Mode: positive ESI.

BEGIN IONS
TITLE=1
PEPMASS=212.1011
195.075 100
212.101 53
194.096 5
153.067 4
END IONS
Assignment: Precursor loses NH3 to 195.075. Candidate ion formulas, none certain: C9H14N3O3+ (41% of fragment height). The first would be C9H13N3O3 as [M+H]+. Under C9H14N3O3+: assigned ions: 195.075 C9H11N2O3+, 153.067 C7H9N2O2+. Elutes at 1.2 min.

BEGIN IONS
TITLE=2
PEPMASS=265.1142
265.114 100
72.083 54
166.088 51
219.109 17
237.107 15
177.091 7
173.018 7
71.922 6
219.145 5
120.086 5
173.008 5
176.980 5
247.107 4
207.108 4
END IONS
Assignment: The ion is C11H18N2NaO4+. Another ion of the same compound would help confirm this. Elutes at 10.9 min.

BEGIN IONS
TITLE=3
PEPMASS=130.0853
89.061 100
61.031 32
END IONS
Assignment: Ion formula probably C6H12NO2+. Elutes at 11.8 min.
Peaks: m/z 89.061 C4H9O2+ (C2H3N lost)

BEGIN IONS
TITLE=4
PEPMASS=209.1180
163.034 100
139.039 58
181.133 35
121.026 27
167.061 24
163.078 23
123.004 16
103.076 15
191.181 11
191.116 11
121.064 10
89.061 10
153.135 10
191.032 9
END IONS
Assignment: Small ions: 89.061 C4H9O2+. Elutes at 10.7 min.

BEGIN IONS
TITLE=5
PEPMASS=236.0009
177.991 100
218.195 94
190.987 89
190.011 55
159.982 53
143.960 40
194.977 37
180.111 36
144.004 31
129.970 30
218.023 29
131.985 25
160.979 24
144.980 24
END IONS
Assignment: Not annotated. Elutes at 8.2 min.

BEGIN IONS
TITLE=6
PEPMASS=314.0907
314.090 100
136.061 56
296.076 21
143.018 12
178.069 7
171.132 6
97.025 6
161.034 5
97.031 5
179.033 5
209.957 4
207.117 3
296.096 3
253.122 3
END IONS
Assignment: Tentatively 5'-Deoxy-5'-(methylsulfinyl)adenosine, C[S+]([O-])CC1OC(n2cnc3c(N)ncnc32)C(O)C1O (C11H15N5O4S, [M+H]+). Likely class: 5'-deoxyribonucleosides. A better scan would help confirm this. Elutes at 10.3 min.
Peaks: m/z 161.034 C8H5N2O2+ (C3H11N3O2S lost); m/z 314.090 C11H16N5O4S+ precursor
Chance of each structure for C11H15N5O4S [M+H]+: 5'-Deoxy-5'-(methylsulfinyl)adenosine, C[S+]([O-])CC1OC(n2cnc3c(N)ncnc32)C(O)C1O: 0.67; other: 0.33

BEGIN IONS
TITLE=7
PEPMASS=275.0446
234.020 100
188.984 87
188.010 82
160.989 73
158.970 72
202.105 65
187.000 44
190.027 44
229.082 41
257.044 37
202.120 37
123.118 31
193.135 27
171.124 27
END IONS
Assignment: Unknown. Elutes at 11.7 min.

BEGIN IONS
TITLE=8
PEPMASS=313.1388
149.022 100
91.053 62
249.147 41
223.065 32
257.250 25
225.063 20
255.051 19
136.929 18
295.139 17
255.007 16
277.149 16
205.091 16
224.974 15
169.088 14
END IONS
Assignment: Candidate ion formulas, none certain: C14H21N2O6+ (35% of fragment height). Elutes at 8.3 min.

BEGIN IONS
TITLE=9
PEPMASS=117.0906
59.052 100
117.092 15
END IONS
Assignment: Ion formula probably C6H13O2+. Much of the strong signal is not assigned to this ion. Elutes at 11.7 min.

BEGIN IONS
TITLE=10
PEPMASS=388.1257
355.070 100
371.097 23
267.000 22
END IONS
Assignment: Likely siloxane background ion. Elutes at 10.2 min.

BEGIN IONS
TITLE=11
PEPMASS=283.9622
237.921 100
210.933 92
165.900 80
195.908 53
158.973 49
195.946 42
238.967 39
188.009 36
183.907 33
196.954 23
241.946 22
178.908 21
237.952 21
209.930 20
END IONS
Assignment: Precursor loses C2H6O to 237.921. Elutes at 6.7 min.

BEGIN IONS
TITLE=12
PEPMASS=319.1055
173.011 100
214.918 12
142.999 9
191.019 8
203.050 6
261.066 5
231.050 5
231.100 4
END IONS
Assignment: Candidate ion formulas, none certain: C12H20N2O6P+ (59% of fragment height). Elutes at 9.0 min.

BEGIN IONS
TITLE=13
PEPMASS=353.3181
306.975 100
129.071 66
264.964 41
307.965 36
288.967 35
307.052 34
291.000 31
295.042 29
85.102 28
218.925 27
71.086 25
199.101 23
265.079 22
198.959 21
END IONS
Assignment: Small ions: 85.102 C6H13+, 71.086 C5H11+. Elutes at 2.7 min.

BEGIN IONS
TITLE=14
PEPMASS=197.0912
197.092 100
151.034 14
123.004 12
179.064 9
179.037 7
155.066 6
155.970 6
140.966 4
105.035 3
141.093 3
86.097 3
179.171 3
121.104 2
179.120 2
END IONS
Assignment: Ion formula probably C9H13N2O3+. May be an in-source fragment. Elutes at 10.3 min.

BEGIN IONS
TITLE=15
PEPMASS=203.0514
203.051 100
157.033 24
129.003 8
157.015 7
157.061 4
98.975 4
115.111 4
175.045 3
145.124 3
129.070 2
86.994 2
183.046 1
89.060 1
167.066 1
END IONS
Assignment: Small ions: 129.070 C10H9+, 89.060 C4H9O2+. Elutes at 9.2 min.

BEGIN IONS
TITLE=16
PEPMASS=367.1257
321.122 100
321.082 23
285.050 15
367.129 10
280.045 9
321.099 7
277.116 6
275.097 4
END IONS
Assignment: Precursor loses CH2O2 to 321.122, C2H6O to 321.082. Candidate ion formulas, none certain: C18H18F3N2O3+ (92% of fragment height); C15H19N4O7+ (88% of fragment height). Elutes at 11.0 min.

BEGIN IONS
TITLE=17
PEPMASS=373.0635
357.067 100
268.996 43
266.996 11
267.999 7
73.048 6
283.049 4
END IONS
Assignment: Candidate ion formulas, none certain: C13H17N4O5S2+ (81% of fragment height). Elutes at 9.2 min.

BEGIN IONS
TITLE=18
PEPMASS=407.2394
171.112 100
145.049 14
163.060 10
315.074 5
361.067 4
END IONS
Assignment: Candidate ion formulas, none certain: C18H35N2O8+ (65% of fragment height). Elutes at 9.4 min.

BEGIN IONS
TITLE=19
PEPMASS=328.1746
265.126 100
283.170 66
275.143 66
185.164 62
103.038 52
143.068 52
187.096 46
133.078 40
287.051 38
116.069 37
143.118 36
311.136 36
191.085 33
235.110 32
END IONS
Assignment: Small ions: 103.038 C4H7O3+. Elutes at 11.2 min.

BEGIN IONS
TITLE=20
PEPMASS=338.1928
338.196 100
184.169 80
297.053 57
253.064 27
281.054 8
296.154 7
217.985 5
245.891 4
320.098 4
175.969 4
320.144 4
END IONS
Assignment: The ion is C16H29NNaO5+. Another ion of the same compound would help confirm this. Elutes at 11.0 min.

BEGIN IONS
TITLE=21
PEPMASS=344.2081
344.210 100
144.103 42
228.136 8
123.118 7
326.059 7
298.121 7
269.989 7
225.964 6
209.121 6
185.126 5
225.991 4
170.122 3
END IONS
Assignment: Small ions: 123.118 C9H15+. Candidate ion formulas, none certain: C17H30NO6+ (47% of fragment height). Elutes at 11.2 min.

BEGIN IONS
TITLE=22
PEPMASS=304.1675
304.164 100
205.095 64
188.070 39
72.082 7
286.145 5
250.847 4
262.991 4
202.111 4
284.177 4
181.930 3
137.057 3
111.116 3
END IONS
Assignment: Likely Val-trp, CC(C)C(N)C(=O)NC(Cc1c[nH]c2ccccc12)C(=O)O or a close isomer (C16H21N3O3, [M+H]+). Likely class: Carboxylic acids and derivatives. Elutes at 11.5 min.
Peaks: m/z 72.082 C4H10N+; m/z 111.116 C8H15+ (C8H7N3O3 lost); m/z 188.070 C11H10NO2+ (C5H12N2O lost); m/z 205.095 C11H13N2O2+ (C5H9NO lost); m/z 304.164 C16H22N3O3+ precursor
Chance of each structure for C16H21N3O3 [M+H]+: Val-trp, CC(C)C(N)C(=O)NC(Cc1c[nH]c2ccccc12)C(=O)O: 0.43; other: 0.57

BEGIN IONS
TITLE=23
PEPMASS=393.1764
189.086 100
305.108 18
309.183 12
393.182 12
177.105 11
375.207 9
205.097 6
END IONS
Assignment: C18H25N4O6+; most likely C18H24N4O6 as [M+H]+. No structure assigned. Likely class: Carboxylic acids and derivatives. A better scan would help confirm this. Elutes at 9.9 min.
Peaks: m/z 189.086 C7H13N2O4+; m/z 205.097 C11H13N2O2+ (C7H12N2O4 lost); m/z 309.183 C16H25N2O4+ (C2N2O2 lost)
Chance of each structure for C18H24N4O6 [M+H]+: NC(Cc1ccccc1)C(=O)NCC(=O)N1CC(O)CC1C(=O)NCC(=O)O (in silico): 0.17; NCC(=O)NC(Cc1ccccc1)C(=O)N1CC(O)CC1C(=O)NCC(=O)O (in silico): 0.03; other: 0.80

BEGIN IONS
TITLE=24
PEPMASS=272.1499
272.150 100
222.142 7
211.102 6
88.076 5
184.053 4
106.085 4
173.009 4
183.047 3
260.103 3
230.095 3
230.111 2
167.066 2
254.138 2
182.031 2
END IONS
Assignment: Precursor loses H2O to 254.138. Small ions: 106.085 C4H12NO2+, 88.076 C4H10NO+. Elutes at 10.9 min.

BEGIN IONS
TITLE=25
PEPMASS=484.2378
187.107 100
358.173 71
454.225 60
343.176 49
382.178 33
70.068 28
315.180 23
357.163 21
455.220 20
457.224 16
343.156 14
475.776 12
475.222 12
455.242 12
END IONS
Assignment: Precursor loses HCN to 457.224, CH2O to 454.225. Elutes at 9.9 min.

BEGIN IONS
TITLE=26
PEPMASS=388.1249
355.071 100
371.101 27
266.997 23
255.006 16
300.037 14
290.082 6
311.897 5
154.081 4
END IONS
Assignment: Likely siloxane background ion. Elutes at 1.2 min.

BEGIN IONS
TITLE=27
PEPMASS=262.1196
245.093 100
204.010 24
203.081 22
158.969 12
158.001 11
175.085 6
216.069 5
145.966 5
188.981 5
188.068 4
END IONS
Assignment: Precursor loses NH3 to 245.093. Candidate ion formulas, none certain: C13H16N3O3+ (46% of fragment height). The first would be C13H15N3O3 as [M+H]+. Under C13H16N3O3+: assigned ions: 245.093 C13H13N2O3+, 203.081 C11H11N2O2+, 175.085 C10H11N2O+. Elutes at 10.4 min.

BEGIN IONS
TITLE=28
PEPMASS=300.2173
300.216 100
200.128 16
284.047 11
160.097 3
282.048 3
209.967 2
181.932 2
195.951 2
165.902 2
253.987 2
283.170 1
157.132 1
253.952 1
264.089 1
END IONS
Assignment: Ion formula probably C16H30NO4+. Elutes at 10.5 min.
Peaks: m/z 160.097 C7H14NO3+ (C9H16O lost); m/z 200.128 C10H18NO3+ (C6H12O lost); m/z 300.216 C16H30NO4+ precursor

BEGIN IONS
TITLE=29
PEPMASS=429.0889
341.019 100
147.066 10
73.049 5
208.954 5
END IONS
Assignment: Likely siloxane background ion. Elutes at 7.5 min.

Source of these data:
Mass spectrometer: TripleTOF 5600
Method: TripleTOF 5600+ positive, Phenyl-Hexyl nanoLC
Treatment: 5.13 M NaCl
Run type: medium control
Material: culture medium
Study: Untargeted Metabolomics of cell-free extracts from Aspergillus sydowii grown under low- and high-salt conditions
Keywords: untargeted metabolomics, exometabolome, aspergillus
